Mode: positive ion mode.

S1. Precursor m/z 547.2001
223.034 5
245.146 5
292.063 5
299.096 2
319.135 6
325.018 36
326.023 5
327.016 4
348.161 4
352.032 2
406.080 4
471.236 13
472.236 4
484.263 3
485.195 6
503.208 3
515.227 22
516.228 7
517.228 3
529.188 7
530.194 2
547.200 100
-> Precursor loses H2O to 529.188. Formula candidates: C27H30F3N4O3S+ 0.20. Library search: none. Eluted at 1.2 min.

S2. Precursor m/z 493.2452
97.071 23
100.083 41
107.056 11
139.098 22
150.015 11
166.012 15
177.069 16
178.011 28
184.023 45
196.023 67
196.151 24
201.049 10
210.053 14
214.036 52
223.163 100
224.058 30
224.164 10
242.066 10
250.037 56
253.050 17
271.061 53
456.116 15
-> Fragments with one fitting formula: 139.098 C6H11N4+. No formula scored well. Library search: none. Eluted at 1.4 min.

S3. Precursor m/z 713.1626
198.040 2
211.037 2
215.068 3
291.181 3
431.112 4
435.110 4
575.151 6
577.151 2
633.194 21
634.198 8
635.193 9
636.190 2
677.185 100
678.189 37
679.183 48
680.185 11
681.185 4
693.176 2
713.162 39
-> Precursor loses HCl to 677.185, HPO3 to 633.194. No formula scored well. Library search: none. Eluted at 1.7 min.

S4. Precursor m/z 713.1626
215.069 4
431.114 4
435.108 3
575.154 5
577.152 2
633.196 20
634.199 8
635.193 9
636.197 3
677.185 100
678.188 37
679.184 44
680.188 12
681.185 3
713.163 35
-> Precursor loses HCl to 677.185, HPO3 to 633.196. No formula scored well. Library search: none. Eluted at 1.7 min.

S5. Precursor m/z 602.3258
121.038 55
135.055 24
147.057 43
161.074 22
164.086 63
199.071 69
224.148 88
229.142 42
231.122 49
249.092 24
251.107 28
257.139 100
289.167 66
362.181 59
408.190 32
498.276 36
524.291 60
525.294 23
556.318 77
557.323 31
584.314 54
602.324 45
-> Precursor loses H2O to 584.314, CH2O2 to 556.318. No formula scored well. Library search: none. Eluted at 1.5 min.

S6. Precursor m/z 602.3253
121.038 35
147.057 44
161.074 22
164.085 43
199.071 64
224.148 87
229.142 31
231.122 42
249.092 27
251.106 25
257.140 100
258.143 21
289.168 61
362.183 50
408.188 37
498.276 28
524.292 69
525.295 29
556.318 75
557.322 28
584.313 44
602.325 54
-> Precursor loses H2O to 584.313, CH2O2 to 556.318. No formula scored well. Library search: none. Eluted at 1.5 min.

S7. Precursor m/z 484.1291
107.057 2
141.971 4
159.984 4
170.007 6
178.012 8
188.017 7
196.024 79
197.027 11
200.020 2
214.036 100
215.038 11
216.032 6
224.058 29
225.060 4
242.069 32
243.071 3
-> No formula scored well. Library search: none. Eluted at 1.4 min.

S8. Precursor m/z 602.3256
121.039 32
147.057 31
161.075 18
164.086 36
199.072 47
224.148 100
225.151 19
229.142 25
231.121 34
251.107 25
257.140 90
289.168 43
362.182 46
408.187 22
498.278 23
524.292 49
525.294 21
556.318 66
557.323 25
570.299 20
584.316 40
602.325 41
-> Precursor loses H2O to 584.316, CH4O to 570.299, CH2O2 to 556.318. No formula scored well. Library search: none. Eluted at 1.5 min.

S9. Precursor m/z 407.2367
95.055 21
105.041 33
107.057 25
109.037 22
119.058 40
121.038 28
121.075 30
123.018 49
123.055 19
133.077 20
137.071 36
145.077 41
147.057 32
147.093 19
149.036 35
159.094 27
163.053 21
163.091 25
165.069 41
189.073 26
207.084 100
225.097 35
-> Fragments with one fitting formula: 137.071 C7H9N2O+, 133.077 C8H9N2+, 123.055 C6H7N2O+. No formula scored well. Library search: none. Eluted at 1.2 min.

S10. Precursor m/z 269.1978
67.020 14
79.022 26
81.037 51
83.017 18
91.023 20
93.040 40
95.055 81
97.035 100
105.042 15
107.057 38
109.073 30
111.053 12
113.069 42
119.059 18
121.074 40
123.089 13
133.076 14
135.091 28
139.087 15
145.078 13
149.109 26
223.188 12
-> Fragments with one fitting formula: 139.087 C7H11N2O+, 135.091 C8H11N2+, 133.076 C8H9N2+. No formula scored well. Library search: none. Eluted at 1.7 min.

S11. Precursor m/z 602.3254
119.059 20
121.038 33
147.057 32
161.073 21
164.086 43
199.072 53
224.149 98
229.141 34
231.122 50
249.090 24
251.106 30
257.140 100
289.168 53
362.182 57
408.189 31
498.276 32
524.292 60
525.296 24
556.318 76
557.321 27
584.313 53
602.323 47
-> Precursor loses H2O to 584.313, CH2O2 to 556.318. No formula scored well. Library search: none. Eluted at 1.5 min.

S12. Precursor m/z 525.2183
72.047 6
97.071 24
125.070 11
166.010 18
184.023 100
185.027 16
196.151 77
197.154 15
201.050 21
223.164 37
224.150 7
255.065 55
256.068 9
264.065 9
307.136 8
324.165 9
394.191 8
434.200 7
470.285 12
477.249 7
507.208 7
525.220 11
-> No formula scored well. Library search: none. Eluted at 1.0 min.

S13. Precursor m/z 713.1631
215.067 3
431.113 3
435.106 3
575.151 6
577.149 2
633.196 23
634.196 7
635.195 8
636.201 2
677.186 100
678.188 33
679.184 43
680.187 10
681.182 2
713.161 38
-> Precursor loses HCl to 677.186, HPO3 to 633.196. No formula scored well. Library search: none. Eluted at 1.7 min.

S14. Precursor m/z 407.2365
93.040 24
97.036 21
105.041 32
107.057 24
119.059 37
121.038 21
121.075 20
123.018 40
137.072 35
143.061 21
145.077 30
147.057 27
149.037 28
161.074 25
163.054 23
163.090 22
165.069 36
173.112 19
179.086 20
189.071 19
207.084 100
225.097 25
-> No formula scored well. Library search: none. Eluted at 1.1 min.

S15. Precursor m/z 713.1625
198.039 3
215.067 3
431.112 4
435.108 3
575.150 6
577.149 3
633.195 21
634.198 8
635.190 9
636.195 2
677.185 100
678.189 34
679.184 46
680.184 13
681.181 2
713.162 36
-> Precursor loses HCl to 677.185, HPO3 to 633.195. No formula scored well. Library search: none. Eluted at 1.6 min.

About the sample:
Species: Lyngbya sp.
Instrument: impact HD
Setting: Papua New Guinea
Latitude and longitude as deposited: 10.26 S, 150.77 E
Shrimp association: shrimp
Material: cyanobacterial biomass
Extract: dichloromethane-methanol (2:1)
Title: Moorena bouillonii extracts
MassIVE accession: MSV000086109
